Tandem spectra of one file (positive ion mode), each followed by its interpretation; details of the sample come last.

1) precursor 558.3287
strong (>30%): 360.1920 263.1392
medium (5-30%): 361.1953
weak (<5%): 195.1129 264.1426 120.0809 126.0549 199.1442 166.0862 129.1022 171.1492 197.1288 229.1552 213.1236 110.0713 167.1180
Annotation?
Likely CC(C)C(N)C(=O)NC(C(=O)N1CCCC1C(=O)N1CCCC1C(=O)NC(Cc1ccccc1)C(=O)O)C(C)C or a close isomer (C29H43N5O6, [M+H]+). Class: Polypeptides. (p = 0.78). RT 3.3 min.
Possible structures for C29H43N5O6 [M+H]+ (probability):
- CC(C)C(N)C(=O)NC(C(=O)N1CCCC1C(=O)N1CCCC1C(=O)NC(Cc1ccccc1)C(=O)O)C(C)C, p=78%
- none of these, p=22%
Peaks:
- 360.1920: C19H26N3O4+
- 263.1392: C14H19N2O3+
- 195.1129: C10H15N2O2+

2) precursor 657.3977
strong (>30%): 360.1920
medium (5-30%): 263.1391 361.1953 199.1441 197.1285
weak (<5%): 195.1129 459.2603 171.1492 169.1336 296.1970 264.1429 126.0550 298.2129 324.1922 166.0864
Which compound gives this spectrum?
Likely CC(C)C(N)C(=O)NC(C(=O)NC(C(=O)N1CCCC1C(=O)N1CCCC1C(=O)NC(Cc1ccccc1)C(=O)O)C(C)C)C(C)C or a close isomer (C34H52N6O7, [M+H]+). Class: Polypeptides. (p = 0.72). RT 3.6 min.
Possible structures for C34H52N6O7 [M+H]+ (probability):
- CC(C)C(N)C(=O)NC(C(=O)NC(C(=O)N1CCCC1C(=O)N1CCCC1C(=O)NC(Cc1ccccc1)C(=O)O)C(C)C)C(C)C, p=72%
- none of these, p=28%
Peaks:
- 360.1920: C19H26N3O4+
- 263.1391: C14H19N2O3+
- 199.1441: C10H19N2O2+
- 197.1285: C10H17N2O2+

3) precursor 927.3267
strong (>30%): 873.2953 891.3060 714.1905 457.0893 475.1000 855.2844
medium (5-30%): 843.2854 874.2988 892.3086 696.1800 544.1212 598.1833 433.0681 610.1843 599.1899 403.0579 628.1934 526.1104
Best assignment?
Losses from the precursor: 2 H2O to 891.3060, 3 H2O to 873.2953. RT 3.6 min.

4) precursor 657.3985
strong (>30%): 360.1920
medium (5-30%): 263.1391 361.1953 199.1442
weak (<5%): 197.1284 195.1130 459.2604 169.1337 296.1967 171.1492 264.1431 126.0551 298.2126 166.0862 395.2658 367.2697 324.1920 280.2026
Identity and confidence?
Likely CC(C)C(N)C(=O)NC(C(=O)NC(C(=O)N1CCCC1C(=O)N1CCCC1C(=O)NC(Cc1ccccc1)C(=O)O)C(C)C)C(C)C or a close isomer (C34H52N6O7, [M+H]+). Class: Polypeptides. (p = 0.72). RT 3.7 min.
Possible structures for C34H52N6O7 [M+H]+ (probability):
- CC(C)C(N)C(=O)NC(C(=O)NC(C(=O)N1CCCC1C(=O)N1CCCC1C(=O)NC(Cc1ccccc1)C(=O)O)C(C)C)C(C)C, p=72%
- none of these, p=28%
Peaks:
- 360.1920: C19H26N3O4+
- 263.1391: C14H19N2O3+
- 199.1442: C10H19N2O2+
- 197.1284: C10H17N2O2+

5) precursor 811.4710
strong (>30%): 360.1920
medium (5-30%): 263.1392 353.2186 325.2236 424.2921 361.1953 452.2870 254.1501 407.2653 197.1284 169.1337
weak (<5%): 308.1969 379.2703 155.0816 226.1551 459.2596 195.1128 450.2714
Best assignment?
Ion formula probably C41H63N8O9+. (p = 0.76). RT 3.7 min.
Peaks:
- 360.1920: C19H26N3O4+
- 308.1969: C16H26N3O3+
- 263.1392: C14H19N2O3+
- 254.1501: C12H20N3O3+
- 197.1284: C10H17N2O2+
- 169.1337: C9H17N2O+

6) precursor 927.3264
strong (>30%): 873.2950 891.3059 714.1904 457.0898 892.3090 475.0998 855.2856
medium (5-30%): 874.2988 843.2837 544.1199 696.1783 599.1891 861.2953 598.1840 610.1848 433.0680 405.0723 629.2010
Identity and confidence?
Losses from the precursor: 2 H2O to 891.3059, 3 H2O to 873.2950. RT 3.7 min.

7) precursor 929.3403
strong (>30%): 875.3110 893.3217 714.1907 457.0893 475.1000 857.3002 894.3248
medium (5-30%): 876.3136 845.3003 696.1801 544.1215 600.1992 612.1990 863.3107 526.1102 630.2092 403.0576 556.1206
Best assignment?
Losses from the precursor: 2 H2O to 893.3217, 3 H2O to 875.3110. RT 3.8 min.

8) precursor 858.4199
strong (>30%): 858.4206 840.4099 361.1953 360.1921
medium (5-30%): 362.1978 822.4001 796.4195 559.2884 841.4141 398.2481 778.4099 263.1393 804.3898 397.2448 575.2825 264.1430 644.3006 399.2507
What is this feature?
Losses from the precursor: H2O to 840.4099, 2 H2O to 822.4001, 3 H2O to 804.3898. RT 3.8 min.

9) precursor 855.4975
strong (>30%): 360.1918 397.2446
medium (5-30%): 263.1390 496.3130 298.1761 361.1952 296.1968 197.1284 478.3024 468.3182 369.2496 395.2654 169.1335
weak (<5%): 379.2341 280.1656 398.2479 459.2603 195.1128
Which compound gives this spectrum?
Tentatively CC(C)C(NC(=O)C(NC(=O)C1CCCN1C(=O)C(N)C(C)O)C(C)C)C(=O)NC(C(=O)N1CCCC1C(=O)N1CCCC1C(=O)NC(Cc1ccccc1)C(=O)O)C(C)C or a related isomer (C43H66N8O10, [M+H]+). (p = 0.63). RT 3.8 min.
Possible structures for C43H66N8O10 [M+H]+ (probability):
- CC(C)C(NC(=O)C(NC(=O)C1CCCN1C(=O)C(N)C(C)O)C(C)C)C(=O)NC(C(=O)N1CCCC1C(=O)N1CCCC1C(=O)NC(Cc1ccccc1)C(=O)O)C(C)C, p=63%
- none of these, p=37%
Peaks:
- 360.1918: C19H26N3O4+
- 298.1761: C14H24N3O4+
- 296.1968: C15H26N3O3+
- 263.1390: C14H19N2O3+
- 197.1284: C10H17N2O2+
- 169.1335: C9H17N2O+

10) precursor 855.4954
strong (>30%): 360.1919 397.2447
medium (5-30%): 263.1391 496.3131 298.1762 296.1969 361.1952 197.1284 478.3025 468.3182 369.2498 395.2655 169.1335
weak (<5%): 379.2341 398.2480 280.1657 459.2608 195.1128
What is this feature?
Tentatively CC(C)C(NC(=O)C(NC(=O)C1CCCN1C(=O)C(N)C(C)O)C(C)C)C(=O)NC(C(=O)N1CCCC1C(=O)N1CCCC1C(=O)NC(Cc1ccccc1)C(=O)O)C(C)C or a related isomer (C43H66N8O10, [M+H]+). Class: Polypeptides. (p = 0.63). RT 3.8 min.
Possible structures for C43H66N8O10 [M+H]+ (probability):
- CC(C)C(NC(=O)C(NC(=O)C1CCCN1C(=O)C(N)C(C)O)C(C)C)C(=O)NC(C(=O)N1CCCC1C(=O)N1CCCC1C(=O)NC(Cc1ccccc1)C(=O)O)C(C)C, p=63%
- none of these, p=37%
Peaks:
- 360.1919: C19H26N3O4+
- 298.1762: C14H24N3O4+
- 296.1969: C15H26N3O3+
- 263.1391: C14H19N2O3+
- 197.1284: C10H17N2O2+
- 169.1335: C9H17N2O+

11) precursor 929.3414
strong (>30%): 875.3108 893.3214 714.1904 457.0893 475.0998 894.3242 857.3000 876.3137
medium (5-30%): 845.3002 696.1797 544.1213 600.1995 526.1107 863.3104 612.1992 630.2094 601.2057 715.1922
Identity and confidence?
Losses from the precursor: 2 H2O to 893.3214, 3 H2O to 875.3108. RT 3.8 min.

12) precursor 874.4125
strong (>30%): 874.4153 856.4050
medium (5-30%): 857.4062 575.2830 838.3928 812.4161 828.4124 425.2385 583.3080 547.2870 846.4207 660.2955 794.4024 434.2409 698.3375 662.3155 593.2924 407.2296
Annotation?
Losses from the precursor: 2 H2O to 838.3928. RT 3.8 min.

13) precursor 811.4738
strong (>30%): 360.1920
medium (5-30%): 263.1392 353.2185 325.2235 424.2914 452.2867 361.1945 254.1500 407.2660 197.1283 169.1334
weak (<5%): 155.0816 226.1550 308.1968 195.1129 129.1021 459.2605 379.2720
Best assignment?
Ion formula probably C41H63N8O9+. (p = 0.76). RT 3.9 min.
Peaks:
- 263.1392: C14H19N2O3+
- 254.1500: C12H20N3O3+
- 197.1283: C10H17N2O2+
- 169.1334: C9H17N2O+
- 155.0816: C7H11N2O2+

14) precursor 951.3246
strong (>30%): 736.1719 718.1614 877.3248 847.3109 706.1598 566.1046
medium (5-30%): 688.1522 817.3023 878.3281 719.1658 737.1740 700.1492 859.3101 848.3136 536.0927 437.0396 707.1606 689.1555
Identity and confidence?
Losses from the precursor: C2H2O3 to 877.3248. RT 3.9 min.

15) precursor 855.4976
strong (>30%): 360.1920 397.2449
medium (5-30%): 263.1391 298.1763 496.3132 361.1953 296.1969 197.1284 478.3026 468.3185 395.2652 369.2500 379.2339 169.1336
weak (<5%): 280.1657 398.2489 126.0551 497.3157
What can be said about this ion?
Tentatively CC(C)C(NC(=O)C(NC(=O)C1CCCN1C(=O)C(N)C(C)O)C(C)C)C(=O)NC(C(=O)N1CCCC1C(=O)N1CCCC1C(=O)NC(Cc1ccccc1)C(=O)O)C(C)C or a related isomer (C43H66N8O10, [M+H]+). Class: Polypeptides. (p = 0.63). RT 3.9 min.
Possible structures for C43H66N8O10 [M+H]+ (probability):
- CC(C)C(NC(=O)C(NC(=O)C1CCCN1C(=O)C(N)C(C)O)C(C)C)C(=O)NC(C(=O)N1CCCC1C(=O)N1CCCC1C(=O)NC(Cc1ccccc1)C(=O)O)C(C)C, p=63%
- none of these, p=37%
Peaks:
- 298.1763: C14H24N3O4+
- 296.1969: C15H26N3O3+
- 263.1391: C14H19N2O3+
- 197.1284: C10H17N2O2+
- 169.1336: C9H17N2O+

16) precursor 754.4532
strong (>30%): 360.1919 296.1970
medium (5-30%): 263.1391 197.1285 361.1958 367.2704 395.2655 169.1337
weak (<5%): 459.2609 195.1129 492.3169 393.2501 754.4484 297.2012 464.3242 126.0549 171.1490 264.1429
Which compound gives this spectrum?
C39H60N7O8+; most likely C39H59N7O8 as [M+H]+. No structure assigned. (p = 0.88). RT 3.9 min.
Possible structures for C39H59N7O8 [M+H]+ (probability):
- CC(C)C(N)C(=O)N1CCCC1C(=O)NC(C(=O)NC(C(=O)N1CCCC1C(=O)N1CCCC1C(=O)NC(Cc1ccccc1)C(=O)O)C(C)C)C(C)C (in silico), p=12%
- none of these, p=88%
Peaks:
- 754.4484: C39H60N7O8+ (precursor)
- 360.1919: C19H26N3O4+
- 296.1970: C15H26N3O3+
- 263.1391: C14H19N2O3+
- 197.1285: C10H17N2O2+
- 169.1337: C9H17N2O+

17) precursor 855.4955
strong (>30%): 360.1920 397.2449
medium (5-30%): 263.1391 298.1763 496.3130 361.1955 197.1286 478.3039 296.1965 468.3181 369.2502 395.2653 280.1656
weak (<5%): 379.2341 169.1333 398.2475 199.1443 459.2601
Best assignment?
Tentatively CC(C)C(NC(=O)C(NC(=O)C1CCCN1C(=O)C(N)C(C)O)C(C)C)C(=O)NC(C(=O)N1CCCC1C(=O)N1CCCC1C(=O)NC(Cc1ccccc1)C(=O)O)C(C)C or a related isomer (C43H66N8O10, [M+H]+). Class: Polypeptides. (p = 0.62). RT 3.9 min.
Possible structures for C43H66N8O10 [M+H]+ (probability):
- CC(C)C(NC(=O)C(NC(=O)C1CCCN1C(=O)C(N)C(C)O)C(C)C)C(=O)NC(C(=O)N1CCCC1C(=O)N1CCCC1C(=O)NC(Cc1ccccc1)C(=O)O)C(C)C, p=62%
- none of these, p=38%
Peaks:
- 478.3039: C24H40N5O5+
- 298.1763: C14H24N3O4+
- 296.1965: C15H26N3O3+
- 280.1656: C14H22N3O3+
- 263.1391: C14H19N2O3+
- 197.1286: C10H17N2O2+

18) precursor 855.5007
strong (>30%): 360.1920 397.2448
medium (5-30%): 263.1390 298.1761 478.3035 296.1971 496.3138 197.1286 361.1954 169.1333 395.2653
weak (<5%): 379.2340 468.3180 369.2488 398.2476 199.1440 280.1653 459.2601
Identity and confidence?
Tentatively CC(C)C(NC(=O)C(NC(=O)C1CCCN1C(=O)C(N)C(C)O)C(C)C)C(=O)NC(C(=O)N1CCCC1C(=O)N1CCCC1C(=O)NC(Cc1ccccc1)C(=O)O)C(C)C or a related isomer (C43H66N8O10, [M+H]+). Class: Polypeptides. (p = 0.62). RT 3.9 min.
Possible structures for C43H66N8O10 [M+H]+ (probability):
- CC(C)C(NC(=O)C(NC(=O)C1CCCN1C(=O)C(N)C(C)O)C(C)C)C(=O)NC(C(=O)N1CCCC1C(=O)N1CCCC1C(=O)NC(Cc1ccccc1)C(=O)O)C(C)C, p=62%
- none of these, p=38%
Peaks:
- 478.3035: C24H40N5O5+
- 298.1761: C14H24N3O4+
- 296.1971: C15H26N3O3+
- 263.1390: C14H19N2O3+
- 197.1286: C10H17N2O2+
- 169.1333: C9H17N2O+

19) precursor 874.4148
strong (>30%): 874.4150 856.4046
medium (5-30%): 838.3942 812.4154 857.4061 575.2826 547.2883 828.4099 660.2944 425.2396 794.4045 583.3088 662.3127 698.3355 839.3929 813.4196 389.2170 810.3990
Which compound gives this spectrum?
Losses from the precursor: H2O to 856.4046, 2 H2O to 838.3942, CH2O2 to 828.4099. RT 3.9 min.

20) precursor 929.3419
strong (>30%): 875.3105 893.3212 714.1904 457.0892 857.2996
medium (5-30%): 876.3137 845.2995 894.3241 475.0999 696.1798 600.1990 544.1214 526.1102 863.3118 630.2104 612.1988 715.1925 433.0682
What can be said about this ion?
Losses from the precursor: 2 H2O to 893.3212, 3 H2O to 875.3105. RT 3.9 min.

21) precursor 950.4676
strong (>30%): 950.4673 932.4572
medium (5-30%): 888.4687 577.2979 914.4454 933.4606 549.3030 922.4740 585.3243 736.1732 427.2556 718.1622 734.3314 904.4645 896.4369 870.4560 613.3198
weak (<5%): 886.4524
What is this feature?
Losses from the precursor: H2O to 932.4572, CO to 922.4740, 2 H2O to 914.4454, CH2O2 to 904.4645. RT 3.9 min.

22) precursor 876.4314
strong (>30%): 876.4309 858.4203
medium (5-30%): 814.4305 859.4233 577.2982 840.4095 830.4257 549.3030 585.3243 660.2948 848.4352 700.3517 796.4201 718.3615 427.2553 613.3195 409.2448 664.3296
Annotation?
Ion formula probably C43H63KN7O10+. Another ion of the same compound would help confirm this. (p = 0.57). RT 4.0 min.
Peaks:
- 876.4309: C43H63KN7O10+ (precursor)
- 858.4203: C43H61KN7O9+ loss of H2O
- 848.4352: C42H63KN7O9+ loss of CO
- 840.4095: C43H59KN7O8+ loss of 2 H2O

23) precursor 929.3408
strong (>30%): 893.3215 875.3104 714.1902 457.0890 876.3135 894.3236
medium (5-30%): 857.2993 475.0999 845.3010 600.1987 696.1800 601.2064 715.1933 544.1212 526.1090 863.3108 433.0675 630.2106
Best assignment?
Losses from the precursor: 2 H2O to 893.3215, 3 H2O to 875.3104. RT 4.0 min.

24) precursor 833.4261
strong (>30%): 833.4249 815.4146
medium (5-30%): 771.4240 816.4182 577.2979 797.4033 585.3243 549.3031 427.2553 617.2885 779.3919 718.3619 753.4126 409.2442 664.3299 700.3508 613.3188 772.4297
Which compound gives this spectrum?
Losses from the precursor: H2O to 815.4146, 2 H2O to 797.4033. RT 4.0 min.

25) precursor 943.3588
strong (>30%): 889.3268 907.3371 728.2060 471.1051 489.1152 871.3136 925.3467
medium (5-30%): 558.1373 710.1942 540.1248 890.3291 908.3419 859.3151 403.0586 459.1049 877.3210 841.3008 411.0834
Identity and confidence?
Losses from the precursor: H2O to 925.3467, 2 H2O to 907.3371, 3 H2O to 889.3268. RT 4.1 min.

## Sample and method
Organism: Pseudomonas sp. GV012
MS platform: Q Exactive
This injection: extract: methanol-water (1:1); material: culture supernatant; medium: R2A; method: C18 reverse phase, positive mode, Q Exactive; strain: Pseudomonas sp. GV012
Project: Populus trees 153 microbial isolates
Tags: Populus tree, Plant-microbiome
